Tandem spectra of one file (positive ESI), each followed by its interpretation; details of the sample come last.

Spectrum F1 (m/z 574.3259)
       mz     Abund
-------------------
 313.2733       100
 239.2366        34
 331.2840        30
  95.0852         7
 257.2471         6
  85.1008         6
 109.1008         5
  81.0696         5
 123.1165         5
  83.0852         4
A weak lead: SQMG 16:0, C25H48O11S, [M+NH4]+. It comes off at 14.2 min.

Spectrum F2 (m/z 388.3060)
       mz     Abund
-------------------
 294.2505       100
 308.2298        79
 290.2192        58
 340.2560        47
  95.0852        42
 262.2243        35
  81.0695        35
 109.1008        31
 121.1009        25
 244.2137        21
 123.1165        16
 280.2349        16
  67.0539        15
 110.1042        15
Tentative composition C21H42NO5+. Some main peaks are unassigned, so the spectrum may be mixed. It comes off at 10.8 min.

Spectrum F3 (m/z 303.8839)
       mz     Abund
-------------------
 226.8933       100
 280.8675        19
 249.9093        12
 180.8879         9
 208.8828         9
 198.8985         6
Likely inorganic or metal-containing ion. It comes off at 14.3 min.

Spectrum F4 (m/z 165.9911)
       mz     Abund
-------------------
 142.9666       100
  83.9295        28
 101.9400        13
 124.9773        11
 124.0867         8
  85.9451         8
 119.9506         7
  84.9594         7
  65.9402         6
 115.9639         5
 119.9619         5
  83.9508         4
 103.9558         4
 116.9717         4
Likely inorganic or metal-containing ion. It comes off at 14.0 min.

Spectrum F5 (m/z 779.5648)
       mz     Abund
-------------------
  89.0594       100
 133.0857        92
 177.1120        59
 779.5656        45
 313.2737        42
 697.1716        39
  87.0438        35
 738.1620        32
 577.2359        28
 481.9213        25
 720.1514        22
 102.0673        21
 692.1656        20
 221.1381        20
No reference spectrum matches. No formula scored well. By mass alone: 133.0857 C6H13O3+, 89.0594 C4H9O2+, 87.0438 C4H7O2+. Possible markers: 133.0857 (polyethylene glycol unit), 89.0594 (polyethylene glycol unit). It comes off at 14.0 min.

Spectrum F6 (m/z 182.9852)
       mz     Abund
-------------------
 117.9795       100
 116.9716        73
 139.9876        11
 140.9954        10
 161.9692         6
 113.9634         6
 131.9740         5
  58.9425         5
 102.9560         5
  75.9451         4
Likely inorganic or metal-containing ion. It comes off at 14.3 min.

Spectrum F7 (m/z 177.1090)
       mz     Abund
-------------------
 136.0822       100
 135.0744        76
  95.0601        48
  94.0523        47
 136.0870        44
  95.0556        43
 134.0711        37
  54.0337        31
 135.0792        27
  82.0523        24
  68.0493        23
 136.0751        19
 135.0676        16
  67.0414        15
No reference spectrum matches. No formula scored well. By mass alone: 95.0601 C5H7N2+, 68.0493 C4H6N+, 54.0337 C3H4N+. It comes off at 11.5 min.

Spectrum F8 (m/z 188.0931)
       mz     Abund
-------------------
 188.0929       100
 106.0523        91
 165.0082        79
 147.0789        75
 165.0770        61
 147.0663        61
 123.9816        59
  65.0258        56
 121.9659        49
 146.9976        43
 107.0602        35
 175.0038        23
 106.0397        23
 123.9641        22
Ion formula C9H10N5+; adduct and structure open. A better scan would help confirm this. It comes off at 13.8 min.

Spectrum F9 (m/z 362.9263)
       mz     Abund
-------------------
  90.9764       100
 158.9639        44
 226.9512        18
Likely inorganic or metal-containing ion. It comes off at 13.1 min.

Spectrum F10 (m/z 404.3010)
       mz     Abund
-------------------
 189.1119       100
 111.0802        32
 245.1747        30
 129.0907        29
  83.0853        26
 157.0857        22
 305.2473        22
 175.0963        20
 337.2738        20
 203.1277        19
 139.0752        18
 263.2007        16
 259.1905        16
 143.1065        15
Fragment formulas: 245.1747 C13H25O4+, 189.1119 C9H17O4+, 111.0802 C7H11O+. Ion C21H42NO6+, likely [M+NH4]+ of C21H38O6; structure open. It comes off at 10.9 min.

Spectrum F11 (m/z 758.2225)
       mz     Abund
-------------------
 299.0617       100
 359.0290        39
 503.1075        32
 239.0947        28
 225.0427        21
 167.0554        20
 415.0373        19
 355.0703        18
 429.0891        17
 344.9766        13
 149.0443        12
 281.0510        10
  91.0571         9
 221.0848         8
Likely siloxane background ion. It comes off at 12.5 min.

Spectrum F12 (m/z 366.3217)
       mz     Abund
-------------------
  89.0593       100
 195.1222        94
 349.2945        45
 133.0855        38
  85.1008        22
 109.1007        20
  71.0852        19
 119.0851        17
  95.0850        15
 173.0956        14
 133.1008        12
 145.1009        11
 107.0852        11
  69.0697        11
Fragments: 349.2945 C19H41O5+, 195.1222 C8H19O5+, 119.0851 C9H11+, 109.1007 C8H13+, 85.1008 C6H13+, 71.0852 C5H11+. Tentatively 2-[2-[2-(2-undecoxyethoxy)ethoxy]ethoxy]ethanol, CCCCCCCCCCCOCCOCCOCCOCCO or a related isomer (C19H40O5, [M+NH4]+). Class: Organooxygen compounds. It comes off at 10.5 min.
Structure candidates for C19H40O5 [M+NH4]+, most likely first: 2-[2-[2-(2-undecoxyethoxy)ethoxy]ethoxy]ethanol, CCCCCCCCCCCOCCOCCOCCOCCO: 0.26; other: 0.74

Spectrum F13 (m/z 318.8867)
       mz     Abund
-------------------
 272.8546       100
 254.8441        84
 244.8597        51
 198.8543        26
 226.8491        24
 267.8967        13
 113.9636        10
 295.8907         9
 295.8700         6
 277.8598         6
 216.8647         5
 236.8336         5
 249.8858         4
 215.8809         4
Likely inorganic or metal-containing ion. It comes off at 14.2 min.

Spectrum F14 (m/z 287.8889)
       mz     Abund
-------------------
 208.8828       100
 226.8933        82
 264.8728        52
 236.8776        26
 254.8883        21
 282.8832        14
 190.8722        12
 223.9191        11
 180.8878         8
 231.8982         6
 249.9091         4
Likely inorganic or metal-containing ion. It comes off at 14.1 min.

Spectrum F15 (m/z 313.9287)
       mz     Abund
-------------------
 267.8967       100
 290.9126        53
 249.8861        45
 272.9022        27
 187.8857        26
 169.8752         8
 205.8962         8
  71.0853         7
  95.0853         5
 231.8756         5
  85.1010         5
Likely inorganic or metal-containing ion. It comes off at 14.3 min.

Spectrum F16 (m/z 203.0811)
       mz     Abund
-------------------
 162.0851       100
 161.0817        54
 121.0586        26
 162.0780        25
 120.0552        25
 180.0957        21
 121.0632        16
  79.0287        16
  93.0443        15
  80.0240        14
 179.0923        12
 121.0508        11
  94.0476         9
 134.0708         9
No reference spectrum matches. No formula scored well. By mass alone: 161.0817 C8H9N4+, 93.0443 C5H5N2+, 79.0287 C4H3N2+. It comes off at 13.4 min.

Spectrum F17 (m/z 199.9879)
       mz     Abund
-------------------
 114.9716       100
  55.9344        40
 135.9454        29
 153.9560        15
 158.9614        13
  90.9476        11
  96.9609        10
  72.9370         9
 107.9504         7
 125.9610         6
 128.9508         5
Likely inorganic or metal-containing ion. It comes off at 14.2 min.

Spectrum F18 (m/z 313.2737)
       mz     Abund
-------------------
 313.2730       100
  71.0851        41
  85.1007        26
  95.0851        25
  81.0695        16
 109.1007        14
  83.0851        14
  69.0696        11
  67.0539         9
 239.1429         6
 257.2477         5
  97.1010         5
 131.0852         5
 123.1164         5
Fragments: 95.0851 C7H11+, 85.1007 C6H13+, 81.0695 C6H9+, 71.0851 C5H11+. Probably MG 16:0, C19H38O4, as [M+H-H2O]+. It comes off at 11.5 min.

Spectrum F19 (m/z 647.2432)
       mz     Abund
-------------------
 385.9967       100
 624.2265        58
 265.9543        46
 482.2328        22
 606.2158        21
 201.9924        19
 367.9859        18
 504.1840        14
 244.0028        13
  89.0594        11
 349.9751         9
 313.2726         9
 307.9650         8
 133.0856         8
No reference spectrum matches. No formula scored well. By mass alone: 133.0856 C6H13O3+, 89.0594 C4H9O2+. It comes off at 14.1 min.

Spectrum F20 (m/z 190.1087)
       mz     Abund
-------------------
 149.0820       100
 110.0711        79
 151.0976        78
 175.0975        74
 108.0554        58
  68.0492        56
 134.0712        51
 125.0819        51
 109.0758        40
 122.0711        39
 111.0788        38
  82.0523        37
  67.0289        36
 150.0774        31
Ion formula C9H12N5+; adduct and structure open. A better scan would help confirm this. It comes off at 12.0 min.

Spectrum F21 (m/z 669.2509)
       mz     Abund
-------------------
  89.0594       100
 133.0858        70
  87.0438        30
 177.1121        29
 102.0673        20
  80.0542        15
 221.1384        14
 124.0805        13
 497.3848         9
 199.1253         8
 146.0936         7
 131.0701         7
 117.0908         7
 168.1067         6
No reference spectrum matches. No formula scored well. By mass alone: 133.0858 C6H13O3+, 89.0594 C4H9O2+, 87.0438 C4H7O2+. Possible markers: 133.0858 (polyethylene glycol unit), 89.0594 (polyethylene glycol unit). It comes off at 14.0 min.

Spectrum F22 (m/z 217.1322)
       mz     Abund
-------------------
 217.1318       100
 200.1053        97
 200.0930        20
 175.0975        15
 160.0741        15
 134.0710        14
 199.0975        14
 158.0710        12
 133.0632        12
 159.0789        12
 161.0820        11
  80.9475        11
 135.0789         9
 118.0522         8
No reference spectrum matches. No formula scored well. Neutral losses: NH3 to 200.1053. By mass alone: 161.0820 C8H9N4+, 158.0710 C9H8N3+. It comes off at 12.7 min.

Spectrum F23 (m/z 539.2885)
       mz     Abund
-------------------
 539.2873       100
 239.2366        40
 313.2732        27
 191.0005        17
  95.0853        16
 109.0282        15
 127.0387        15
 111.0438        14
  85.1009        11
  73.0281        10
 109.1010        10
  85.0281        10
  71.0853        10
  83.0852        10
Tentative composition C25H47O10S+. It comes off at 14.0 min.

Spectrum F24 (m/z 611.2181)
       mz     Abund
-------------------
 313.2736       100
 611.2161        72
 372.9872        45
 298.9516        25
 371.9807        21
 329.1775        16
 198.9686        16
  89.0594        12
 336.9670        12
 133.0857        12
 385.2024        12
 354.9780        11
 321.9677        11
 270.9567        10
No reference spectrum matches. No formula scored well. By mass alone: 133.0857 C6H13O3+, 89.0594 C4H9O2+. It comes off at 14.0 min.

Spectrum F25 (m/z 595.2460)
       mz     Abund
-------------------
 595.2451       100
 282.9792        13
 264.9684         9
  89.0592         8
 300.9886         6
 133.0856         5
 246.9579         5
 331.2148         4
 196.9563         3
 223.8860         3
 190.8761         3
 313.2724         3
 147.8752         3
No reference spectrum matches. No formula scored well. By mass alone: 133.0856 C6H13O3+, 89.0592 C4H9O2+. Possible markers: 133.0856 (polyethylene glycol unit), 89.0592 (polyethylene glycol unit). It comes off at 14.0 min.

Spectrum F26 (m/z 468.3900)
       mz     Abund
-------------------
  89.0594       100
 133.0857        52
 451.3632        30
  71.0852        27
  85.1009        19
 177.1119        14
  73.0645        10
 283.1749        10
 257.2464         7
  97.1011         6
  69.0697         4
Assigned ions: 451.3632 C24H51O7+, 85.1009 C6H13+, 73.0645 C4H9O+, 71.0852 C5H11+. Tentatively Hexaethylene glycol monododecyl ether, CCCCCCCCCCCCOCCOCCOCCOCCOCCOCCO or a related isomer (C24H50O7, [M+NH4]+). Class: Organooxygen compounds. It comes off at 10.9 min.
Structure candidates for C24H50O7 [M+NH4]+, most likely first: Hexaethylene glycol monododecyl ether, CCCCCCCCCCCCOCCOCCOCCOCCOCCOCCO: 0.55; other: 0.45

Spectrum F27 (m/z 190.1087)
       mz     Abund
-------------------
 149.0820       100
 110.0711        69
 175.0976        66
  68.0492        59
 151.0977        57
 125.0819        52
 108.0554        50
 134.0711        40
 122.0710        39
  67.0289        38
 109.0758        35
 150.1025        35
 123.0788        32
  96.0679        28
Ion formula C9H12N5+; adduct and structure open. A better scan would help confirm this. It comes off at 13.1 min.

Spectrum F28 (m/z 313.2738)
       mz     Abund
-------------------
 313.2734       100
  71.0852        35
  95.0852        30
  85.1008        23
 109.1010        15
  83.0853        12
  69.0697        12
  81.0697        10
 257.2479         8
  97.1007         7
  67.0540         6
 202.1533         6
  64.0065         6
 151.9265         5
Assigned ions: 109.1010 C8H13+, 95.0852 C7H11+, 85.1008 C6H13+, 71.0852 C5H11+. Probably MG 16:0, C19H38O4, as [M+H-H2O]+. It comes off at 12.1 min.

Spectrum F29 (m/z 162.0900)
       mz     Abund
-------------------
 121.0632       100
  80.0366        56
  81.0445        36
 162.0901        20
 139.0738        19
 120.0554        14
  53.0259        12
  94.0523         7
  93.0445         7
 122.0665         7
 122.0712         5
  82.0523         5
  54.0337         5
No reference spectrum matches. No formula scored well. By mass alone: 122.0712 C6H8N3+, 120.0554 C6H6N3+, 93.0445 C5H5N2+. It comes off at 11.0 min.

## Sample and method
Instrument: Orbitrap Fusion Lumos
Study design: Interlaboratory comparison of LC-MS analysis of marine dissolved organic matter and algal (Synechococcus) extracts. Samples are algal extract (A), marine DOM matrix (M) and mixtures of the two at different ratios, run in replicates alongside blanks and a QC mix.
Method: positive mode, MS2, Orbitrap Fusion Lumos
Material: marine dissolved organic matter
Dataset: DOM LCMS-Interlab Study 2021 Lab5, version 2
